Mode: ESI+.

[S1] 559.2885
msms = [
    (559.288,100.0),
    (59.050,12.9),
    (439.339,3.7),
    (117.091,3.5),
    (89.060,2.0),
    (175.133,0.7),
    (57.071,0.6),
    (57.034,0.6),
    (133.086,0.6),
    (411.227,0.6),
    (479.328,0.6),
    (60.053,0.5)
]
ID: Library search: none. Formula: undetermined. Fragments with one fitting formula: 117.091 C6H13O2+, 89.060 C4H9O2+, 59.050 C3H7O+. Often a marker: 89.060 (polyethylene glycol unit); isomers are possible. Eluted at 21.8 min.

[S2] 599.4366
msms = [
    (59.050,100.0,"C3H7O+"),
    (117.091,21.9,"C6H13O2+"),
    (89.060,19.9,"C4H9O2+"),
    (101.060,18.9,"C5H9O2+"),
    (66.895,14.7),
    (133.086,9.5,"C6H13O3+"),
    (66.899,6.3),
    (582.513,3.2),
    (57.034,2.8),
    (240.781,2.6),
    (446.340,2.6),
    (115.076,2.4),
    (90.977,2.4),
    (152.093,2.3),
    (175.134,2.2),
    (137.164,2.1)
]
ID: Tentatively CC(O)COC(C)COC(C)COC(C)COC(C)COCC(C)OCC(C)OCC(C)OCC(C)OCC(C)O or a related isomer (C30H62O11, [M+H]+). Class: Organooxygen compounds. Eluted at 21.8 min.
Candidates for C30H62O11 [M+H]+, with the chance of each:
PPG (10), CC(O)COC(C)COC(C)COC(C)COC(C)COC(C)COC(C)COC(C)COC(C)COC(C)CO (0.30)
CC(O)COC(C)COC(C)COC(C)COC(C)COCC(C)OCC(C)OCC(C)OCC(C)OCC(C)O (0.13)
none of these (0.57)

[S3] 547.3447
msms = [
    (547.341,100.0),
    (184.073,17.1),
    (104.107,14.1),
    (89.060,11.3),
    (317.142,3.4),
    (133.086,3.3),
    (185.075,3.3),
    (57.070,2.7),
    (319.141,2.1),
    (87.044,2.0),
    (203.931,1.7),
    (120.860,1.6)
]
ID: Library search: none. Formula: undetermined. Fragments with one fitting formula: 104.107 C5H14NO+, 89.060 C4H9O2+, 87.044 C4H7O2+, 57.070 C4H9+. Often a marker: 104.107 (choline), 89.060 (polyethylene glycol unit); isomers are possible. Eluted at 21.8 min.

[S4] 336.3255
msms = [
    (336.326,100.0,"C22H42NO+ (precursor)"),
    (306.315,13.9),
    (318.315,11.0),
    (89.060,7.5),
    (95.086,7.3,"C7H11+"),
    (56.050,7.3,"C3H6N+"),
    (81.070,6.4,"C6H9+"),
    (83.086,4.9,"C6H11+"),
    (109.101,4.7,"C8H13+"),
    (69.070,4.6,"C5H9+"),
    (67.055,4.0,"C5H7+"),
    (57.071,3.5,"C4H9+"),
    (135.117,3.4,"C10H15+"),
    (121.101,3.0,"C9H13+"),
    (97.102,3.0,"C7H13+"),
    (107.086,2.9,"C8H11+"),
    (238.217,2.9,"C15H28NO+"),
    (71.086,2.9,"C5H11+"),
    (55.055,2.8,"C4H7+"),
    (151.096,2.8),
    (326.834,2.7),
    (82.066,2.6,"C5H8N+"),
    (93.070,2.5,"C7H9+"),
    (133.086,2.4),
    (60.045,2.3,"C2H6NO+"),
    (123.117,2.3,"C9H15+"),
    (276.191,2.0),
    (298.871,2.0)
]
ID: Ion formula probably C22H42NO+. Eluted at 21.9 min.

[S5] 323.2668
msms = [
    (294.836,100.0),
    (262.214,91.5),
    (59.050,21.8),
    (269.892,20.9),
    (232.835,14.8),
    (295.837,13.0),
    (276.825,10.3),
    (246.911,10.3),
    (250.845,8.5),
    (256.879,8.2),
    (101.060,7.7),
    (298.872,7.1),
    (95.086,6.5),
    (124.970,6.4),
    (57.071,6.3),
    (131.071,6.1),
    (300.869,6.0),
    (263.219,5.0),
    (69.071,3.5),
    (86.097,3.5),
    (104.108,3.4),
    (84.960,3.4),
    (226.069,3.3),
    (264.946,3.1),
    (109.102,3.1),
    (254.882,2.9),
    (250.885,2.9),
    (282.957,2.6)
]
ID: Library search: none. Formula: undetermined. Fragments with one fitting formula: 101.060 C5H9O2+, 95.086 C7H11+, 57.071 C4H9+. Eluted at 21.9 min.

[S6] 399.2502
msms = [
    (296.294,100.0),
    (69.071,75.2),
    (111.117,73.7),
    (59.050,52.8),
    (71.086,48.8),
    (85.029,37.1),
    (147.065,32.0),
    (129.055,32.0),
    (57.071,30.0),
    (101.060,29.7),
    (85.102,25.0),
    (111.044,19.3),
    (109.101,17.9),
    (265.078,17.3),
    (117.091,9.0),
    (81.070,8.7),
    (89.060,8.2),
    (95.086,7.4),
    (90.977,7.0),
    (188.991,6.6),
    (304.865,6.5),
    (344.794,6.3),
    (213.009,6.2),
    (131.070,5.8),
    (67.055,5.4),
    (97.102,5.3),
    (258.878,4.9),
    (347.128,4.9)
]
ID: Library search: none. Formula: undetermined. Fragments with one fitting formula: 129.055 C6H9O3+, 117.091 C6H13O2+, 111.117 C8H15+, 111.044 C6H7O2+, 109.101 C8H13+, 101.060 C5H9O2+, 97.102 C7H13+, 95.086 C7H11+, 89.060 C4H9O2+, 85.102 C6H13+, 85.029 C4H5O2+, 81.070 C6H9+, 71.086 C5H11+, 69.071 C5H9+, 67.055 C5H7+, 59.050 C3H7O+. Eluted at 22.0 min.

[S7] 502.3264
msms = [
    (443.253,100.0,"C21H41NaO6P+"),
    (104.107,58.7,"C5H14NO+"),
    (86.097,13.2,"C5H12N+"),
    (444.257,11.5),
    (361.273,8.3),
    (89.060,7.2),
    (403.229,5.4),
    (59.050,5.4,"C3H7O+"),
    (338.802,5.3),
    (340.798,4.6),
    (146.982,4.2,"C2H5NaO4P+"),
    (133.086,3.5),
    (81.070,3.1),
    (366.779,2.9),
    (278.949,2.9),
    (119.086,2.7),
    (299.062,2.7),
    (336.803,2.6),
    (95.086,2.5),
    (274.873,2.4),
    (203.180,2.4),
    (107.086,1.6),
    (67.055,1.5),
    (121.101,1.5),
    (93.070,1.4),
    (362.781,1.3),
    (399.227,1.2),
    (57.071,1.2)
]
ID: Likely formula C24H50NO6P ([M+Na]+, ion C24H50NNaO6P+). Class: Glycerophospholipids. Eluted at 22.0 min.

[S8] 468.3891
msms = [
    (89.060,100.0),
    (133.086,45.9),
    (101.060,34.7,"C5H9O2+"),
    (57.071,20.4,"C4H9+"),
    (71.086,15.0,"C5H11+"),
    (85.102,14.1,"C6H13+"),
    (177.113,12.4),
    (59.050,11.5,"C3H7O+"),
    (102.063,8.0),
    (104.107,7.2),
    (73.065,4.0,"C4H9O+"),
    (117.091,3.4),
    (283.179,3.1),
    (97.102,3.0),
    (87.045,2.9),
    (239.149,2.7),
    (264.996,2.7),
    (389.162,2.6),
    (420.117,2.4),
    (329.174,2.2),
    (140.069,2.2),
    (360.783,2.2),
    (115.076,2.2),
    (318.388,2.1),
    (452.331,2.0),
    (452.749,2.0),
    (69.070,2.0),
    (178.018,1.8)
]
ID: Tentatively Hexaethylene glycol monododecyl ether, CCCCCCCCCCCCOCCOCCOCCOCCOCCOCCO or a related isomer (C24H50O7, [M+NH4]+). Class: Organooxygen compounds. Eluted at 22.0 min.
Candidates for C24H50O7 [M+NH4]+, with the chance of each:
Hexaethylene glycol monododecyl ether, CCCCCCCCCCCCOCCOCCOCCOCCOCCOCCO (0.53)
none of these (0.47)

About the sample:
Organism: Vulcanidas insolatus
MS platform: Q Exactive
Preparation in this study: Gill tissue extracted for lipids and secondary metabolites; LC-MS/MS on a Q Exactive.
Material: gill tissue
Dataset: Bathymodiolus comp
